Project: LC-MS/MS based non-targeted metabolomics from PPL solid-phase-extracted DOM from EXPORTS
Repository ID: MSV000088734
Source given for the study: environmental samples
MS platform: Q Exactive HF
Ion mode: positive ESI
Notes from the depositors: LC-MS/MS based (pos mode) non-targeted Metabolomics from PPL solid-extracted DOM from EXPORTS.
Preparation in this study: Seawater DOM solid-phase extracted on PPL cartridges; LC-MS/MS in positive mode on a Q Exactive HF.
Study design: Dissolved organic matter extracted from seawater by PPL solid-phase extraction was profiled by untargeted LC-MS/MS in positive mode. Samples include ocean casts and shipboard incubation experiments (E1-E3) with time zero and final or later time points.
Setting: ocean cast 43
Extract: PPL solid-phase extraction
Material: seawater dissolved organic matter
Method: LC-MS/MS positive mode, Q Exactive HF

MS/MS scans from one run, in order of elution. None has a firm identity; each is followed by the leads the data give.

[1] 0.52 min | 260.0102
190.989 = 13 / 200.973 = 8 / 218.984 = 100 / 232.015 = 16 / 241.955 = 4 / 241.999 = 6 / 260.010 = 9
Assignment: Precursor loses CO to 232.015.

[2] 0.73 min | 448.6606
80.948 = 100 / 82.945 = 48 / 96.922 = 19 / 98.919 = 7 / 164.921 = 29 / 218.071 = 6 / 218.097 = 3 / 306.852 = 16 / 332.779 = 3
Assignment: Likely inorganic or metal-containing ion.

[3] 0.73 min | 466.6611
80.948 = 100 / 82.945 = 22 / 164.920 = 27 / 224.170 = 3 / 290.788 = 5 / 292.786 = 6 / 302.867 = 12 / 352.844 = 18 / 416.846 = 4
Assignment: Likely inorganic or metal-containing ion.

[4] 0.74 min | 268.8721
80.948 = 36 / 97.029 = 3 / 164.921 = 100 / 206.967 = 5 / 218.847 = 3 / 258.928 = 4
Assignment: Likely inorganic or metal-containing ion.

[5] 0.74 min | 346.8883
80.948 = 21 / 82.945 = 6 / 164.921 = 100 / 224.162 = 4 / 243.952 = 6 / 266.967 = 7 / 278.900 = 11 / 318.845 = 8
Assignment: Likely inorganic or metal-containing ion.

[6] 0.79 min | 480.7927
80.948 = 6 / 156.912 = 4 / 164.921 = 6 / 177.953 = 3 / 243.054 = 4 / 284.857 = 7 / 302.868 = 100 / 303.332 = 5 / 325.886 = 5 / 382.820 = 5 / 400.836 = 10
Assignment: Likely inorganic or metal-containing ion.

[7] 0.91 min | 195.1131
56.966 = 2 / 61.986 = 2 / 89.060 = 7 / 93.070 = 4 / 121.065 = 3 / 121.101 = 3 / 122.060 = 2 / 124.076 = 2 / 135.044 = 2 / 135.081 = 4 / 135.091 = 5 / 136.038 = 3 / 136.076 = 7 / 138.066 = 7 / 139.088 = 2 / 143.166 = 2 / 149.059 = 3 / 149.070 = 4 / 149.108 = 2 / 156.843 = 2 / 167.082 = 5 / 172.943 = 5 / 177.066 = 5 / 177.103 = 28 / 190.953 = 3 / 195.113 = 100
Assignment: Best ion formula, uncertain: C10H15N2O2+.
Fragment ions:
m/z 93.070 C7H9+
m/z 121.065 C8H9O+
m/z 121.101 C9H13+
m/z 122.060 C7H8NO+
m/z 124.076 C7H10NO+
m/z 135.044 C8H7O2+
m/z 135.081 C9H11O+
m/z 135.091 C8H11N2+
m/z 136.076 C8H10NO+
m/z 139.088 C7H11N2O+
m/z 149.070 C8H9N2O+
m/z 149.108 C9H13N2+
m/z 167.082 C8H11N2O2+
m/z 177.103 C10H13N2O+
m/z 195.113 precursor

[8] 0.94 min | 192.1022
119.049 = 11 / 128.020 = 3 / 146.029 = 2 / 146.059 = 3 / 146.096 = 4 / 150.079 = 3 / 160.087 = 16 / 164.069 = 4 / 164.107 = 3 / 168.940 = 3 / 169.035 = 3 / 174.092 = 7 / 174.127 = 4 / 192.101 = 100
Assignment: Precursor loses H2O to 174.092, CO to 164.107, CH2O2 to 146.096. Small ions: 174.092 C11H12NO+, 164.107 C10H14NO+, 119.049 C8H7O+.

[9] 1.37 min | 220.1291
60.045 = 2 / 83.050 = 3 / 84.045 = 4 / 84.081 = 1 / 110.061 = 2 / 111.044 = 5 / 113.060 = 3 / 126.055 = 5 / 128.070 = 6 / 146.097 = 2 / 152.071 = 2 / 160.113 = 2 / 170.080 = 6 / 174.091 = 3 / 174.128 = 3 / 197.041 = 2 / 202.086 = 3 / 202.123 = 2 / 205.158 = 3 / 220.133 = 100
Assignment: Small ions: 111.044 C6H7O2+, 84.081 C5H10N+, 84.045 C4H6NO+, 83.050 C5H7O+, 60.045 C2H6NO+. Often a marker: 84.081 (lysine or pipecolate immonium), 84.045 (glutamate or glutamine fragment); isomers are possible.

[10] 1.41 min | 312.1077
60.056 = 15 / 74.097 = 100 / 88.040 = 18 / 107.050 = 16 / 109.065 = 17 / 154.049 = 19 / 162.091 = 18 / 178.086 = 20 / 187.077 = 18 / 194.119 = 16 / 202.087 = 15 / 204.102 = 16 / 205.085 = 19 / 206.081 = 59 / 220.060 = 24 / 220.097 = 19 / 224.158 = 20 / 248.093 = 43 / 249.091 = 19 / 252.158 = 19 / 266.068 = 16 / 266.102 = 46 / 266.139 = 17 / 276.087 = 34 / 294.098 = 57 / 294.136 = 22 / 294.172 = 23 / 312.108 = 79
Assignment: C14H18NO7+; most likely C14H17NO7 as [M+H]+. No structure assigned.
Fragment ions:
m/z 74.097 C4H12N+
m/z 88.040 C3H6NO2+
m/z 107.050 C7H7O+
m/z 109.065 C7H9O+
m/z 162.091 C10H12NO+
m/z 187.077 C12H11O2+
m/z 194.119 C11H16NO2+
m/z 202.087 C12H12NO2+
m/z 204.102 C12H14NO2+
m/z 206.081 C11H12NO3+
m/z 248.093 C13H14NO4+
m/z 266.068 C12H12NO6+
m/z 266.102 C13H16NO5+
m/z 276.087 C14H14NO5+
m/z 294.098 C14H16NO6+
m/z 312.108 precursor

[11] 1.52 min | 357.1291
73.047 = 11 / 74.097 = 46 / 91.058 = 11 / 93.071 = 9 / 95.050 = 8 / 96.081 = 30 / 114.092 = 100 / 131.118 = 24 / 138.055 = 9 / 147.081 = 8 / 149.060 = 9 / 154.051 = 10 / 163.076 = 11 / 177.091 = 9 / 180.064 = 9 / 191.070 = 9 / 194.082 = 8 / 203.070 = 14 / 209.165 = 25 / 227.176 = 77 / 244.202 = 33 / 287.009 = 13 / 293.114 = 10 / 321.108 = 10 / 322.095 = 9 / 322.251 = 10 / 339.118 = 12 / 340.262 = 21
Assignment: Best ion formula, uncertain: C15H21N2O8+. Another ion of the same compound would help confirm this.
Fragment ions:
m/z 74.097 C4H12N+
m/z 93.071 C7H9+
m/z 95.050 C6H7O+
m/z 96.081 C6H10N+
m/z 114.092 C6H12NO+
m/z 131.118 C6H15N2O+
m/z 138.055 C7H8NO2+
m/z 147.081 C10H11O+
m/z 149.060 C9H9O2+
m/z 154.051 C7H8NO3+
m/z 163.076 C10H11O2+
m/z 177.091 C11H13O2+
m/z 194.082 C10H12NO3+
m/z 203.070 C12H11O3+
m/z 293.114 C14H17N2O5+

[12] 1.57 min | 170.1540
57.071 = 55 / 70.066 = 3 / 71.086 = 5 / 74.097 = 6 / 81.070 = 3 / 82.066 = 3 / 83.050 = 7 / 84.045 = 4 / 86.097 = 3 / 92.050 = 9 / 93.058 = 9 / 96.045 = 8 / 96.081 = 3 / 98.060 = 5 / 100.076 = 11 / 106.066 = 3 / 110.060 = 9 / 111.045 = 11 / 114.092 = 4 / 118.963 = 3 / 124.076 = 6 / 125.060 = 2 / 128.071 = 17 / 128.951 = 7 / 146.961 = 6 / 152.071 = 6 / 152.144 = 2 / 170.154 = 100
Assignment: Ion formula C10H20NO+; adduct and structure open.

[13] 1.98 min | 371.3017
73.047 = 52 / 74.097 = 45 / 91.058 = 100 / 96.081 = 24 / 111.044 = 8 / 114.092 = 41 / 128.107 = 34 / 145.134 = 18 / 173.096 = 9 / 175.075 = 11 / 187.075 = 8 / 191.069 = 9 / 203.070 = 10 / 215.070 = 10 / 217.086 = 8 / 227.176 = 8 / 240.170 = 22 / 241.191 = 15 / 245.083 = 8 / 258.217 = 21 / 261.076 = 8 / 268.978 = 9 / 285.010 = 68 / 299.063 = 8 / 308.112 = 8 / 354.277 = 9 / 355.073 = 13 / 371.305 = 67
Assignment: Small ions: 145.134 C7H17N2O+, 128.107 C7H14NO+, 114.092 C6H12NO+, 111.044 C6H7O2+, 96.081 C6H10N+, 74.097 C4H12N+.

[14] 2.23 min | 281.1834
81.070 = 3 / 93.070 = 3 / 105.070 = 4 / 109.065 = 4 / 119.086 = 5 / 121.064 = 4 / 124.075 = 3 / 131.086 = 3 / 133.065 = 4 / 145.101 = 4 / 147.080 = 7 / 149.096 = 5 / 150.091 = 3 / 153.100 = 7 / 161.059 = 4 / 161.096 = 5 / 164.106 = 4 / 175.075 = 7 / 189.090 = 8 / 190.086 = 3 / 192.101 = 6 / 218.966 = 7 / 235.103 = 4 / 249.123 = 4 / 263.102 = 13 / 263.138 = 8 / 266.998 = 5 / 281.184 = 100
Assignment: Ion formula C13H26N2NaO3+; adduct and structure open. Another ion of the same compound would help confirm this.

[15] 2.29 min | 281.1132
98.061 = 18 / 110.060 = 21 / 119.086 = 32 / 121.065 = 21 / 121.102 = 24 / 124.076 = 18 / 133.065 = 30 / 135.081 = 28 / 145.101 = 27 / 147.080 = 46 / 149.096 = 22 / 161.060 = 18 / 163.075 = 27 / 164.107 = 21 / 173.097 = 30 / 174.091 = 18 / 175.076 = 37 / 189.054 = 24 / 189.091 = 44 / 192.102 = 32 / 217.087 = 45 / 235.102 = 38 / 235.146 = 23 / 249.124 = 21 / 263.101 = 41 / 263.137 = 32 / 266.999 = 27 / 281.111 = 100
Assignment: Best ion formula, uncertain: C13H17N2O5+.
Fragment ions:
m/z 98.061 C5H8NO+
m/z 110.060 C6H8NO+
m/z 119.086 C9H11+
m/z 121.065 C8H9O+
m/z 121.102 C9H13+
m/z 124.076 C7H10NO+
m/z 133.065 C9H9O+
m/z 135.081 C9H11O+
m/z 145.101 C11H13+
m/z 147.080 C10H11O+
m/z 149.096 C10H13O+
m/z 161.060 C10H9O2+
m/z 163.075 C10H11O2+
m/z 164.107 C10H14NO+
m/z 173.097 C12H13O+
m/z 174.091 C11H12NO+
m/z 175.076 C11H11O2+
m/z 189.091 C12H13O2+
m/z 192.102 C11H14NO2+
m/z 281.111 precursor
